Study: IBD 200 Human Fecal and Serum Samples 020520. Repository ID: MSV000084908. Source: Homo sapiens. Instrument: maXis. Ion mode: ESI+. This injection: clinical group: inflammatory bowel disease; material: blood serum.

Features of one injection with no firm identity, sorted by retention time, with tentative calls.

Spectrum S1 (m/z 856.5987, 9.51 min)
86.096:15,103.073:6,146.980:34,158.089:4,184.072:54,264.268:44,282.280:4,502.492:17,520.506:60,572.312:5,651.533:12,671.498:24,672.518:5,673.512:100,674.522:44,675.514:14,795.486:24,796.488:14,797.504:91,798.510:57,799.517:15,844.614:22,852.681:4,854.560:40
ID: Ion formula probably C47H89KNNaO6P+. This ion alone may not settle the call.

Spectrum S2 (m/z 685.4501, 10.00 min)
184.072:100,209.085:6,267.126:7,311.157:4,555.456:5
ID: Tentatively the lipid PC 28:5 (C36H62NO8P, [M+NH4]+). This scan alone may not settle the call.

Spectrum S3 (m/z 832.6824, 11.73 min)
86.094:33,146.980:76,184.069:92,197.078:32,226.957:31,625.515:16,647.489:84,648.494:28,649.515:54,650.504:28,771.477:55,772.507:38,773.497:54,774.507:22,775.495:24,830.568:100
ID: Ion formula probably C47H95NO8P+.
